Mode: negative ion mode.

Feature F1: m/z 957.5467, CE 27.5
[69.0346,3.6%]
[71.0138,13.3%] C3H3O2-
[85.0296,5.6%] C4H5O2-
[89.0245,9.7%] C3H5O3-
[97.0296,25.7%] C5H5O2-
[101.0245,13.9%] C4H5O3-
[113.0246,7.1%] C5H5O3-
[125.0248,3.3%]
[137.0974,11.0%] C9H13O-
[161.0459,4.5%] C6H9O5-
[171.1028,25.5%] C9H15O3-
[185.1189,4.4%] C10H17O3-
[235.0823,4.6%] C9H15O7-
[249.1858,35.9%] C16H25O2-
[253.0925,5.0%] C9H17O8-
[291.1964,14.9%] C18H27O3-
[309.2070,100.0%] C18H29O4-
[310.2105,9.1%]
[397.1352,69.9%] C15H25O12-
[398.1388,5.6%]
[415.1457,22.4%] C15H27O13-
[647.3297,7.3%] C31H51O14-
What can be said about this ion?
Best ion formula, uncertain: C49H81O18-.

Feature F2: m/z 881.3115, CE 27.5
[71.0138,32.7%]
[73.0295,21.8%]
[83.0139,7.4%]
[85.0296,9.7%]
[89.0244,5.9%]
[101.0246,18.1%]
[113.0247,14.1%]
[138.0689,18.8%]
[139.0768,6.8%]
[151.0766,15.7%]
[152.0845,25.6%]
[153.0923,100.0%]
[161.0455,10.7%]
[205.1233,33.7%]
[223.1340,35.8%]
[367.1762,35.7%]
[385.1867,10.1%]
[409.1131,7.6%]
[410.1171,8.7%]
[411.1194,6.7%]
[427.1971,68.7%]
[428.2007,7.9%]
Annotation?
Fragments with one fitting formula: 113.0247 C5H5O3-, 101.0246 C4H5O3-, 89.0244 C3H5O3-, 85.0296 C4H5O2-, 83.0139 C4H3O2-, 73.0295 C3H5O2-, 71.0138 C3H3O2-.

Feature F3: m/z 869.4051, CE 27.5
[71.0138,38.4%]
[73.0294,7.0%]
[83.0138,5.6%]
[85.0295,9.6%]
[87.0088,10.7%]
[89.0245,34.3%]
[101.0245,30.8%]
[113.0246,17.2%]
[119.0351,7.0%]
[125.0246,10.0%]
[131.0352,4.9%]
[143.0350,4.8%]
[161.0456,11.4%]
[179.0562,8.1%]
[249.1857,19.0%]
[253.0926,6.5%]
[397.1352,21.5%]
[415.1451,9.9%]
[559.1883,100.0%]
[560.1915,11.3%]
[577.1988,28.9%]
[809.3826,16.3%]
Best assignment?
Fragments with one fitting formula: 125.0246 C6H5O3-, 113.0246 C5H5O3-, 101.0245 C4H5O3-, 89.0245 C3H5O3-, 87.0088 C3H3O3-, 85.0295 C4H5O2-, 83.0138 C4H3O2-, 73.0294 C3H5O2-, 71.0138 C3H3O2-.

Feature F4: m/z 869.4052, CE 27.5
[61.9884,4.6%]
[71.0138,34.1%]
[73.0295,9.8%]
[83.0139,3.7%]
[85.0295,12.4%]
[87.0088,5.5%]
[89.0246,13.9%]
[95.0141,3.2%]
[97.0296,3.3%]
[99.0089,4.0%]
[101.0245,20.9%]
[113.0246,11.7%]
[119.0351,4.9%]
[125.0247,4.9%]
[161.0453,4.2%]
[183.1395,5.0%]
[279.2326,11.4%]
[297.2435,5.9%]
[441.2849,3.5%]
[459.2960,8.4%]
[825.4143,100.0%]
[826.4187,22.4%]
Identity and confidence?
Fragments with one fitting formula: 113.0246 C5H5O3-, 101.0245 C4H5O3-, 89.0246 C3H5O3-, 87.0088 C3H3O3-, 85.0295 C4H5O2-, 73.0295 C3H5O2-, 71.0138 C3H3O2-.

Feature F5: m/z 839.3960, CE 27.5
[59.0138,80.3%] C2H3O2-
[71.0138,50.0%] C3H3O2-
[73.0295,11.4%] C3H5O2-
[83.0139,8.3%] C4H3O2-
[85.0296,30.9%] C4H5O2-
[89.0246,8.1%] C3H5O3-
[95.0140,8.3%] C5H3O2-
[99.0088,6.4%] C4H3O3-
[101.0245,23.0%] C4H5O3-
[113.0246,32.4%] C5H5O3-
[124.0169,5.9%]
[125.0247,10.4%] C6H5O3-
[143.0352,6.4%] C6H7O4-
[487.3273,8.6%] C26H47O8-
[631.3709,100.0%] C32H55O12-
[632.3743,18.5%]
[649.3813,62.7%] C32H57O13-
[650.3844,9.6%]
[667.3920,6.1%] C32H59O14-
[691.3926,29.3%] C34H59O14-
[692.3959,5.1%]
[709.4041,15.1%] C34H61O15-
What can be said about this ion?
Best ion formula, uncertain: C38H63O20-.

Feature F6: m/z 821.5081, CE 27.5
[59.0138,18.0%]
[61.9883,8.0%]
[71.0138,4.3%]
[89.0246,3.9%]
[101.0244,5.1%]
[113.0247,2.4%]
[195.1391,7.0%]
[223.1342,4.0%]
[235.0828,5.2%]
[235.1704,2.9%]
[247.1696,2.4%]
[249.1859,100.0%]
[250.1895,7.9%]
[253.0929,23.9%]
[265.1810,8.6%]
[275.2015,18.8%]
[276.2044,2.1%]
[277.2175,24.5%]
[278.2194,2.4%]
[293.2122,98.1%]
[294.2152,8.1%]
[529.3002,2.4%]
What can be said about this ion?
Fragments with one fitting formula: 101.0244 C4H5O3-, 59.0138 C2H3O2-.

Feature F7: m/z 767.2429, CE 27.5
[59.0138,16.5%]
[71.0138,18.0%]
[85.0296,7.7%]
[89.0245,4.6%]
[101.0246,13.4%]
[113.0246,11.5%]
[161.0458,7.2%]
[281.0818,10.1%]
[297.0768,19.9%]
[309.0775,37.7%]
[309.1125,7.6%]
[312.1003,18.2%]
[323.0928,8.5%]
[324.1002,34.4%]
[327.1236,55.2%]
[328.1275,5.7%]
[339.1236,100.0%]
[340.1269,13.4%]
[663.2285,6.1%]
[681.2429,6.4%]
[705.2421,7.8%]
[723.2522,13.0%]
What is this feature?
Fragments with one fitting formula: 113.0246 C5H5O3-, 101.0246 C4H5O3-, 85.0296 C4H5O2-, 71.0138 C3H3O2-, 59.0138 C2H3O2-.

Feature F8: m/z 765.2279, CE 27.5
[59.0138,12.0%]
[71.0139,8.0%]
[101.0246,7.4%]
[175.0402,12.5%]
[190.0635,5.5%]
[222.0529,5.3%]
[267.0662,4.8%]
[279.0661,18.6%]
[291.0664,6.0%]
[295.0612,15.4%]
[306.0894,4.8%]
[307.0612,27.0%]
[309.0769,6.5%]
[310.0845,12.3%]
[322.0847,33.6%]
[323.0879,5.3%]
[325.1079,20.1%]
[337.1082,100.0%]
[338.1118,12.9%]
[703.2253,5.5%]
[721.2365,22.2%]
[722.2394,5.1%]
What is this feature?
Fragments with one fitting formula: 101.0246 C4H5O3-, 71.0139 C3H3O2-, 59.0138 C2H3O2-.

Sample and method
Species named by the depositors: Coriandrum sativum
Acquired on: Q Exactive
Project: Reference metabolome of Coriandrum sativum, several tissues, redundant spectra removed
